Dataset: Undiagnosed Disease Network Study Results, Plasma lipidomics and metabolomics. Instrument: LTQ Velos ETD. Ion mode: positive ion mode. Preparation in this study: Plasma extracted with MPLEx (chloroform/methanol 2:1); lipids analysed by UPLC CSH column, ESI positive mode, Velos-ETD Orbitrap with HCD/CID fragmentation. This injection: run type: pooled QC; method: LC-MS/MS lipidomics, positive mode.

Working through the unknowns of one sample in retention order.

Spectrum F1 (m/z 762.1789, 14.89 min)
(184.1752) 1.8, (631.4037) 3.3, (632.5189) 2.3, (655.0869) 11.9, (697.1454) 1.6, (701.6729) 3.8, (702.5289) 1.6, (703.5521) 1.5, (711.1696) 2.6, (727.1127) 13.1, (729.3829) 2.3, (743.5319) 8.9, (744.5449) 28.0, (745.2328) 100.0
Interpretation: Likely siloxane background ion. A better scan would help confirm this. Estimated probability 0.93.

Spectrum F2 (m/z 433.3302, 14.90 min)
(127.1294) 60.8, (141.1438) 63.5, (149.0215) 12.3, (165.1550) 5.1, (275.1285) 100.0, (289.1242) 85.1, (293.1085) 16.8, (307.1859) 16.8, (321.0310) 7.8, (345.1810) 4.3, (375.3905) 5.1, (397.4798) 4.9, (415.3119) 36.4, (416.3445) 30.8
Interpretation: Best ion formula, uncertain: C27H45O4+. A better scan would help confirm this. Some main peaks are unassigned, so the spectrum may be mixed.

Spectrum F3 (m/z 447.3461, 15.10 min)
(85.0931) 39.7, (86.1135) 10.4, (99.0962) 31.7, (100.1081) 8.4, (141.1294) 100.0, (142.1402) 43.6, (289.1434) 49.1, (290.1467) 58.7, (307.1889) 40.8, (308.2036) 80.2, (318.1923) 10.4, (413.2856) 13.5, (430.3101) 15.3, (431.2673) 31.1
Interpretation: Best ion formula, uncertain: C28H47O4+. Some main peaks are unassigned, so the spectrum may be mixed.

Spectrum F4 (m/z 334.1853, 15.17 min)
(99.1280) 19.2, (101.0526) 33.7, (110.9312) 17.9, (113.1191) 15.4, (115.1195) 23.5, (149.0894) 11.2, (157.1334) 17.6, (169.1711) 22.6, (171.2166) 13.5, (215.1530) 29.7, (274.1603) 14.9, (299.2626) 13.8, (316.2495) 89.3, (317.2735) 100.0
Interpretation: By mass alone: 157.1334 C8H17N2O+. No formula scored well. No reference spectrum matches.

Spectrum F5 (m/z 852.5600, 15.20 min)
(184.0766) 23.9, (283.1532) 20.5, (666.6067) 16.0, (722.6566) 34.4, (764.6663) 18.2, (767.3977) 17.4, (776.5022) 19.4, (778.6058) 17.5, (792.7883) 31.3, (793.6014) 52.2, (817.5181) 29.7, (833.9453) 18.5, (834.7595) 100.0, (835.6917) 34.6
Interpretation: Best ion formula, uncertain: C43H83NO13P+. Another ion of the same compound would help confirm this.

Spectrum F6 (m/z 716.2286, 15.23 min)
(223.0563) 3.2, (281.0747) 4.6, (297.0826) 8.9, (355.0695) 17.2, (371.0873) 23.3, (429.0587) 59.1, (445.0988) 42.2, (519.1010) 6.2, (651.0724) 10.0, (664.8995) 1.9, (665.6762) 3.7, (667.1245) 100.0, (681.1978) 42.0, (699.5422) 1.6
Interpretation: Likely siloxane background ion. A better scan would help confirm this. Estimated probability 0.93.

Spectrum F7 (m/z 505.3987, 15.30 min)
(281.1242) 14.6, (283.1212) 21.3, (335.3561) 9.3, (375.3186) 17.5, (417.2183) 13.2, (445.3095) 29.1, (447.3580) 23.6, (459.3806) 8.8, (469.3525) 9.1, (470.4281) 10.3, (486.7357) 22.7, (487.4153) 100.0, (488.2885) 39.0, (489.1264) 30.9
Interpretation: Best ion formula, uncertain: C30H53N2O4+. A better scan would help confirm this.

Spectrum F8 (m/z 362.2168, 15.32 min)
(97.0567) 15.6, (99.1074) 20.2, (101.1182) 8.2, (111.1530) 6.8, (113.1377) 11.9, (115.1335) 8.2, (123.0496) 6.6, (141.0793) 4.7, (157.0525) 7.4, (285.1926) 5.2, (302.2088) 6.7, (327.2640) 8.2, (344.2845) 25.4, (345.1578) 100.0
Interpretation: The ion is C17H32NO7+. A better scan would help confirm this.
